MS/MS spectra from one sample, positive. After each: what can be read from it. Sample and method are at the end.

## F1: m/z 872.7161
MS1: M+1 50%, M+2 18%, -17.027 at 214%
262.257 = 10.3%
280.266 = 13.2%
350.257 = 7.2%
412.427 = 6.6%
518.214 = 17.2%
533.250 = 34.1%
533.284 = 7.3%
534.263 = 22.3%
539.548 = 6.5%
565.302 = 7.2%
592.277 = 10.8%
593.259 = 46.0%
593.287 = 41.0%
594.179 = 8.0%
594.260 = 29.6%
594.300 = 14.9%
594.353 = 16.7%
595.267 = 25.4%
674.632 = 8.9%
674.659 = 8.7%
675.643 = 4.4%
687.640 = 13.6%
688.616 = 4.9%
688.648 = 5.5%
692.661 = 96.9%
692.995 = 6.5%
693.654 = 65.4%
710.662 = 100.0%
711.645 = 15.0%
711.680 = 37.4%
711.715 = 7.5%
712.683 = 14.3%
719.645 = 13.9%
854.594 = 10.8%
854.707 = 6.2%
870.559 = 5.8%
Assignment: Likely formula C50H97NO10 ([M+H]+, ion C50H98NO10+). Class: Sphingolipids. This scan alone may not settle the call. RT = 5.8 min Energy setting: 20.
Peak assignments: 280.266: C18H34NO+; 350.257: C17H36NO6+; 674.632: C40H84NO6+ (C10H14O4 lost); 674.659: C48H84N+ (C2H14O10 lost); 675.643: C48H83O+ (C2H15NO9 lost); 688.616: C40H82NO7+ (C10H16O3 lost); 688.648: C41H86NO6+ (C9H12O4 lost); 692.661: C44H86NO4+ (C6H12O6 lost); 693.654: C48H85O2+ (C2H13NO8 lost); 710.662: C44H88NO5+ (C6H10O5 lost); 711.645: C44H87O6+ (C6H11NO4 lost); 711.680: C45H91O5+ (C5H7NO5 lost); 711.715: C46H95O4+ (C4H3NO6 lost); 719.645: C42H87O8+ (C8H11NO2 lost); 854.707: C50H96NO9+ (H2O lost)

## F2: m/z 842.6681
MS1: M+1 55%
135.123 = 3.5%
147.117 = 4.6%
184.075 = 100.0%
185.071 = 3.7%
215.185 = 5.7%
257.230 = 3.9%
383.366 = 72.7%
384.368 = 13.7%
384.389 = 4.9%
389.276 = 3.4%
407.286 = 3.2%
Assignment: Likely formula C48H92NO8P ([M+H]+, ion C48H93NO8P+). Class: Glycerophospholipids. This scan alone may not settle the call. RT = 5.8 min Energy setting: 20.
Peak assignments: 147.117: C11H15+; 184.075: C12H10NO+; 383.366: C28H47+

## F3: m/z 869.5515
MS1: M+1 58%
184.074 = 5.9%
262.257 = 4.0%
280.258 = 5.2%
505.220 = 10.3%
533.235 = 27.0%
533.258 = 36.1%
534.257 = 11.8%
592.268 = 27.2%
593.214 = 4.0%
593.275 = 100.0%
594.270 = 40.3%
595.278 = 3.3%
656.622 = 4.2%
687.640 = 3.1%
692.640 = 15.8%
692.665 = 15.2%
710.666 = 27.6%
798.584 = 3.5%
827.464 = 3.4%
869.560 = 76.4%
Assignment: [M+H]+ of C55H72N4O5; best candidate, uncertain: C=Cc1c(C)c2cc3nc(c4c5[nH]c(cc6nc(cc1[nH]2)C(C)=C6CC)c(C)c5C(O)=C4C(=O)OC)C(CCC(=O)OCC=C(C)CCC=C(C)CCCC(C)CCCC(C)C)C3C. RT = 5.8 min Energy setting: 20.
Candidates for C55H72N4O5 [M+H]+, with the chance of each: C=Cc1c(C)c2cc3nc(c4c5[nH]c(cc6nc(cc1[nH]2)C(C)=C6CC)c(C)c5C(O)=C4C(=O)OC)C(CCC(=O)OCC=C(C)CCC=C(C)CCCC(C)CCCC(C)C)C3C, p=55%; other, p=45%
Peak assignments: 505.220: C31H29N4O3+; 533.235: C35H33O5+; 533.258: C33H33N4O3+; 593.275: C35H37N4O5+; 869.560: C55H73N4O5+ precursor

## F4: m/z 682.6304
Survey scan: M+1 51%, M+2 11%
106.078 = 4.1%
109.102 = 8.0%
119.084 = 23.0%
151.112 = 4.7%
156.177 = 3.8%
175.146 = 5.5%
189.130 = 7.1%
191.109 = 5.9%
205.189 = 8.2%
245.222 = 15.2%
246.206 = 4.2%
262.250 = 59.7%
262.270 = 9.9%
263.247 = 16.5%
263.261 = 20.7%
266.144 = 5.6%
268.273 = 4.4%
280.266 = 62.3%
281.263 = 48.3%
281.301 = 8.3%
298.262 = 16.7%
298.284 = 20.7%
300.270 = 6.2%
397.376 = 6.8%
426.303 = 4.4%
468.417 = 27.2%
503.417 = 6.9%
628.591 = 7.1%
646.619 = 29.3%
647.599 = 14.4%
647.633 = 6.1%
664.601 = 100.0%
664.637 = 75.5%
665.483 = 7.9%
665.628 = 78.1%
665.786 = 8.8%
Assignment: Likely formula C42H83NO5 ([M+H]+, ion C42H84NO5+). This scan alone may not settle the call. RT = 5.7 min Energy setting: 20.
Peak assignments: 109.102: C8H13+; 119.084: C9H11+; 151.112: C10H15O+; 246.206: C13H28NO3+; 262.250: C18H32N+; 280.266: C18H34NO+; 300.270: C21H34N+; 628.591: C38H78NO5+ (C4H6 lost); 646.619: C42H80NO3+ (2 H2O lost); 647.599: C42H79O4+ (H2O + NH3 lost)

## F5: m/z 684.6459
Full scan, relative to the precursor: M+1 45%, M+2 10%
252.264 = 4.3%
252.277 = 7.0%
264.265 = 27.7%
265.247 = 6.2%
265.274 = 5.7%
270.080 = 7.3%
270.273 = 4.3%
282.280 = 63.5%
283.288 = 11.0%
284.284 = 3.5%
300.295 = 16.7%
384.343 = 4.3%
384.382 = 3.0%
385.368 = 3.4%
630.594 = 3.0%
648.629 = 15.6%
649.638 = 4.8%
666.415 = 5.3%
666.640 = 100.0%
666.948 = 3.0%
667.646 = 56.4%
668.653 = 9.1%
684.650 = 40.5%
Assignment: Likely formula C42H85NO5 ([M+H]+, ion C42H86NO5+). Class: Sphingolipids. RT = 5.8 min Energy setting: 20.
Peak assignments: 282.280: C18H36NO+; 648.629: C42H82NO3+ (2 H2O lost); 666.640: C42H84NO4+ (H2O lost); 684.650: C42H86NO5+ precursor

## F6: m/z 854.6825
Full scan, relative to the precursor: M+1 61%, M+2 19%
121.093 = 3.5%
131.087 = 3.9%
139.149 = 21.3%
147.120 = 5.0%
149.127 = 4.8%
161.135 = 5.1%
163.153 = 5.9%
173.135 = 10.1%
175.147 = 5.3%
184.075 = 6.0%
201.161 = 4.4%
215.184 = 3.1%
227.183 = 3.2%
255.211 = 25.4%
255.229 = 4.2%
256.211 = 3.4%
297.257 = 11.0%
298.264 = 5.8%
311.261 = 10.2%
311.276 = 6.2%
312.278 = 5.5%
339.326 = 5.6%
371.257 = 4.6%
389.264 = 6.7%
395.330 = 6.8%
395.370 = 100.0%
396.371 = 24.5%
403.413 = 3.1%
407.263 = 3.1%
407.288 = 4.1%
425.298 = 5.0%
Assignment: [M+NH4]+ of C53H88O7; a weak lead is CCCCCCC=CCC=CCCCCCCCC(=O)OCC1OC(OC2CCC3(C)C(=CCC4C3CCC3(C)C(C(C)C=CC(C)C(C)C)CCC43)C2)C(O)C(O)C1O or something close to it. Class: Steroids and steroid derivatives. RT = 5.8 min Energy setting: 20.
Candidates for C53H88O7 [M+NH4]+, with the chance of each: C=C(C)C(CC)CCC(C)C1CCC2C3CC=C4CC(OC5OC(COC(=O)CCCCCCCC=CCC=CCCCCC)C(O)C(O)C5O)CCC4(C)C3CCC12C, p=10%; CCCCCCC=CCC=CCCCCCCCC(=O)OCC1OC(OC2CCC3(C)C(=CCC4C3CCC3(C)C(C(C)C=CC(C)C(C)C)CCC43)C2)C(O)C(O)C1O, p=6%; other, p=84%
Peak assignments: 139.149: C10H19+; 175.147: C13H19+; 184.075: C12H10NO+; 255.211: C19H27+; 255.229: C16H31O2+; 297.257: C22H33+; 311.276: C23H35+; 339.326: C22H43O2+; 371.257: C24H35O3+; 395.330: C28H43O+; 395.370: C29H47+

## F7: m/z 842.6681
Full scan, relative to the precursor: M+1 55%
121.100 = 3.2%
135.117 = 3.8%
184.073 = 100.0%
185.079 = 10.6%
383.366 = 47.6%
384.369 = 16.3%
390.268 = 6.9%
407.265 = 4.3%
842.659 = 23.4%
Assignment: Likely formula C48H92NO8P ([M+H]+, ion C48H93NO8P+). Class: Glycerophospholipids. This scan alone may not settle the call. RT = 5.8 min Energy setting: 20.
Peak assignments: 184.073: C5H15NO4P+; 383.366: C28H47+; 842.659: C48H93NO8P+ precursor

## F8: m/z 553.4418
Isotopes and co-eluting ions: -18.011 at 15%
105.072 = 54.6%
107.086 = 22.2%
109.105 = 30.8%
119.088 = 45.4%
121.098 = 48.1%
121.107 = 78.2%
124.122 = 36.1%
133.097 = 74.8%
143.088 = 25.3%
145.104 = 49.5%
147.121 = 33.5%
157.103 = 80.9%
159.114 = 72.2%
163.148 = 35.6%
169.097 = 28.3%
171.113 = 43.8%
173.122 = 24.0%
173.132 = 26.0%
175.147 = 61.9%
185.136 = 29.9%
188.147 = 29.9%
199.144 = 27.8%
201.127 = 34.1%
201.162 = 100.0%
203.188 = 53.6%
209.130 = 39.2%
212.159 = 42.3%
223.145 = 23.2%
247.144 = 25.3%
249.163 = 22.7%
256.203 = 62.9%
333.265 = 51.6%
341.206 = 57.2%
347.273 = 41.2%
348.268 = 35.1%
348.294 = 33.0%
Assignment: Small ions: 107.086 C8H11+. No confident formula. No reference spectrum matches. RT = 5.7 min Energy setting: 20.

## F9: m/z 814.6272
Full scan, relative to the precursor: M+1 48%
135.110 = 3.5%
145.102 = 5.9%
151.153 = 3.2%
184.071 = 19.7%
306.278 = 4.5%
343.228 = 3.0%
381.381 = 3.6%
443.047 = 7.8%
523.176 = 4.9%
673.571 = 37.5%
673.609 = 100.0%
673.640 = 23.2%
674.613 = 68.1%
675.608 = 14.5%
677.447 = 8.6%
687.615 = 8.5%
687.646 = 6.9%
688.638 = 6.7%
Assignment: Ion formula probably C46H89NO8P+. RT = 5.8 min Energy setting: 20.
Peak assignments: 145.102: C11H13+; 306.278: C20H36NO+

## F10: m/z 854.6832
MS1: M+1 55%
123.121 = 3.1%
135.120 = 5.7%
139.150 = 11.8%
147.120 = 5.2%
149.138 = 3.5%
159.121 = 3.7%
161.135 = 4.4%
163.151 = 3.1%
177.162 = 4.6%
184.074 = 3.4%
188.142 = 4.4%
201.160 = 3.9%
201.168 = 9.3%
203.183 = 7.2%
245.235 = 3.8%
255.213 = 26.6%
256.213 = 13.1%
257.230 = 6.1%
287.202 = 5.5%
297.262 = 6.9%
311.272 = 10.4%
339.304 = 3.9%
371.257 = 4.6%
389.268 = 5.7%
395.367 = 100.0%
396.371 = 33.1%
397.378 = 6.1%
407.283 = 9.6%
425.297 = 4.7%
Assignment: [M+NH4]+ of C53H88O7; a weak lead is CCCCCCC=CCC=CCCCCCCCC(=O)OCC1OC(OC2CCC3(C)C(=CCC4C3CCC3(C)C(C(C)C=CC(C)C(C)C)CCC43)C2)C(O)C(O)C1O or something close to it. Class: Steroids and steroid derivatives. RT = 5.8 min Energy setting: 20.
Candidates for C53H88O7 [M+NH4]+, with the chance of each: C=C(C)C(CC)CCC(C)C1CCC2C3CC=C4CC(OC5OC(COC(=O)CCCCCCCC=CCC=CCCCCC)C(O)C(O)C5O)CCC4(C)C3CCC12C, p=10%; CCCCCCC=CCC=CCCCCCCCC(=O)OCC1OC(OC2CCC3(C)C(=CCC4C3CCC3(C)C(C(C)C=CC(C)C(C)C)CCC43)C2)C(O)C(O)C1O, p=6%; other, p=84%
Peak assignments: 139.150: C10H19+; 177.162: C13H21+; 188.142: C13H18N+; 255.213: C19H27+; 287.202: C19H27O2+; 311.272: C23H35+; 371.257: C24H35O3+; 389.268: C24H37O4+; 395.367: C29H47+

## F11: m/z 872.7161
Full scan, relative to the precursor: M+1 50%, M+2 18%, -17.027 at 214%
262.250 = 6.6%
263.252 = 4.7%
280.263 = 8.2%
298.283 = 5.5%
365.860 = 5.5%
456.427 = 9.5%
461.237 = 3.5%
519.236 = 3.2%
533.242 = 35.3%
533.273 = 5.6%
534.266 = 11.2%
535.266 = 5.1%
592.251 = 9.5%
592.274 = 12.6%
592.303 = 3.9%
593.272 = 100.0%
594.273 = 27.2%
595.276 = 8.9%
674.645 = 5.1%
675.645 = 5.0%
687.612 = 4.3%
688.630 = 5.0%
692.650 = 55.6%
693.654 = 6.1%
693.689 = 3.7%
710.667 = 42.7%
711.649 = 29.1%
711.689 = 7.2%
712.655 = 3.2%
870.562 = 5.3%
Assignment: Ion formula C50H98NO10+; adduct and structure open. RT = 5.8 min Energy setting: 20.

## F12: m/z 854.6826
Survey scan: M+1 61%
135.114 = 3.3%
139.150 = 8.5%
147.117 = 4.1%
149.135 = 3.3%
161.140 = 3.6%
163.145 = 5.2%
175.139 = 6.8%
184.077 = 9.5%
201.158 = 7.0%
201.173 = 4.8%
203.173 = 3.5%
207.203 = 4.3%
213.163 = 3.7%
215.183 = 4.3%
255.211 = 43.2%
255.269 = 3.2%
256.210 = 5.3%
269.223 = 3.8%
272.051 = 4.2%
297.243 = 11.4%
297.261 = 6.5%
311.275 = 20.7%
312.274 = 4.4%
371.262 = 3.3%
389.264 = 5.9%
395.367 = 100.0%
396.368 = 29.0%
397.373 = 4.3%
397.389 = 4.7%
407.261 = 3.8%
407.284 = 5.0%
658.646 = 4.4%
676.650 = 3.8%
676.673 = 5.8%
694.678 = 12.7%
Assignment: [M+NH4]+ of C53H88O7; a weak lead is CCCCCCC=CCC=CCCCCCCCC(=O)OCC1OC(OC2CCC3(C)C(=CCC4C3CCC3(C)C(C(C)C=CC(C)C(C)C)CCC43)C2)C(O)C(O)C1O or something close to it. Class: Steroids and steroid derivatives. RT = 5.9 min Energy setting: 20.
Candidates for C53H88O7 [M+NH4]+, with the chance of each: C=C(C)C(CC)CCC(C)C1CCC2C3CC=C4CC(OC5OC(COC(=O)CCCCCCCC=CCC=CCCCCC)C(O)C(O)C5O)CCC4(C)C3CCC12C, p=10%; CCCCCCC=CCC=CCCCCCCCC(=O)OCC1OC(OC2CCC3(C)C(=CCC4C3CCC3(C)C(C(C)C=CC(C)C(C)C)CCC43)C2)C(O)C(O)C1O, p=6%; other, p=84%
Peak assignments: 147.117: C11H15+; 184.077: C12H10NO+; 255.211: C19H27+; 297.243: C18H33O3+; 297.261: C22H33+; 311.275: C23H35+; 389.264: C24H37O4+; 395.367: C29H47+; 658.646: C44H84NO2+ (C9H8O5 lost); 676.673: C48H86N+ (C5H6O7 lost)

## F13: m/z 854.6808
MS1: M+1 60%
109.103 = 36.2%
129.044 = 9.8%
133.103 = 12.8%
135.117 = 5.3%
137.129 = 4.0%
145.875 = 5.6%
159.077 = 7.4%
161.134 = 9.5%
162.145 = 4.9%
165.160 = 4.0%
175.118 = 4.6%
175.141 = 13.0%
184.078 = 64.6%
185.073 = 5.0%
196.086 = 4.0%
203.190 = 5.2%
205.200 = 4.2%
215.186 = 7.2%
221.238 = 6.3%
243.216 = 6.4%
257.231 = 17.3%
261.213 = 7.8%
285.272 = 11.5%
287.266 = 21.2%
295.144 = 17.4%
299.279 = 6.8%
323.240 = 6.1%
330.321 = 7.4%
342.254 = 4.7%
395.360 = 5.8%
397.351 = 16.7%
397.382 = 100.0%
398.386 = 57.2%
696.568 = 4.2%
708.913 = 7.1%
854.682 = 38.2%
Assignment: Ion formula probably C53H92NO7+. Class: Steroids and steroid derivatives. RT = 5.7 min Energy setting: 20.
Peak assignments: 109.103: C8H13+; 133.103: C10H13+; 135.117: C10H15+; 161.134: C12H17+; 184.078: C12H10NO+; 397.351: C28H45O+; 397.382: C29H49+; 854.682: C53H92NO7+ precursor

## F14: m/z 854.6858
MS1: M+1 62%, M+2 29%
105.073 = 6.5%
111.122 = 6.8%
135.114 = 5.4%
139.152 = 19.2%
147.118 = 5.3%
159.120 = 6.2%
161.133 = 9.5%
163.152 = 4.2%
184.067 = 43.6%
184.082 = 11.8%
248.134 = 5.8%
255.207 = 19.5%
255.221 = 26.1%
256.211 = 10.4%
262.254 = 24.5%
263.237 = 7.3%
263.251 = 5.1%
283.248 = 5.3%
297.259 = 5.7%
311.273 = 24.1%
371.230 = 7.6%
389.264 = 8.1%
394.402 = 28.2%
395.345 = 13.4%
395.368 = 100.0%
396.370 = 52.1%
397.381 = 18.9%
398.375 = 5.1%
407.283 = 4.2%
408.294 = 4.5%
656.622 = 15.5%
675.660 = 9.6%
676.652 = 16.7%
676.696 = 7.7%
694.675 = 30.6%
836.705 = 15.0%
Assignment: Ion formula probably C53H92NO7+. Class: Steroids and steroid derivatives. RT = 5.9 min Energy setting: 20.
Peak assignments: 147.118: C11H15+; 161.133: C12H17+; 184.082: C5H14NO6+; 262.254: C18H32N+; 263.237: C18H31O+; 297.259: C22H33+; 311.273: C23H35+; 389.264: C24H37O4+; 394.402: C26H52NO+; 395.368: C29H47+; 397.381: C29H49+; 656.622: C40H82NO5+ (C13H10O2 lost); 675.660: C45H87O3+ (C8H5NO4 lost)

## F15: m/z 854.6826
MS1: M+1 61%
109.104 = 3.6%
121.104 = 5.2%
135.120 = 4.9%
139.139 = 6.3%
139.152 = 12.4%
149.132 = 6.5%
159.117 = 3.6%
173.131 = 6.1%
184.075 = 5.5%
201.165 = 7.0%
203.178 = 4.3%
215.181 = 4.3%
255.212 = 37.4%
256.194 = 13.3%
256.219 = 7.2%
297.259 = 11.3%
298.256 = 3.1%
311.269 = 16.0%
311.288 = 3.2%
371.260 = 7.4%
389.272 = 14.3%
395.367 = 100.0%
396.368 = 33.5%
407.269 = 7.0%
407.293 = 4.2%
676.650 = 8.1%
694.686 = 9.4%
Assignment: [M+NH4]+ of C53H88O7; a weak lead is CCCCCCC=CCC=CCCCCCCCC(=O)OCC1OC(OC2CCC3(C)C(=CCC4C3CCC3(C)C(C(C)C=CC(C)C(C)C)CCC43)C2)C(O)C(O)C1O or something close to it. Class: Steroids and steroid derivatives. RT = 5.8 min Energy setting: 20.
Candidates for C53H88O7 [M+NH4]+, with the chance of each: C=C(C)C(CC)CCC(C)C1CCC2C3CC=C4CC(OC5OC(COC(=O)CCCCCCCC=CCC=CCCCCC)C(O)C(O)C5O)CCC4(C)C3CCC12C, p=10%; CCCCCCC=CCC=CCCCCCCCC(=O)OCC1OC(OC2CCC3(C)C(=CCC4C3CCC3(C)C(C(C)C=CC(C)C(C)C)CCC43)C2)C(O)C(O)C1O, p=6%; other, p=84%
Peak assignments: 149.132: C11H17+; 173.131: C13H17+; 184.075: C12H10NO+; 201.165: C15H21+; 203.178: C15H23+; 215.181: C16H23+; 255.212: C19H27+; 297.259: C22H33+; 371.260: C24H35O3+; 395.367: C29H47+; 407.293: C28H39O2+; 694.686: C48H88NO+ (C5H4O6 lost)

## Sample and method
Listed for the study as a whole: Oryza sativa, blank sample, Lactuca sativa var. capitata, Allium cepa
MS platform: Waters Xevo G2 Q-Tof
Sample: tissue: leaf, stem; growth med: soil (promix and vermiculite); organism: Arachis hypogaea
Data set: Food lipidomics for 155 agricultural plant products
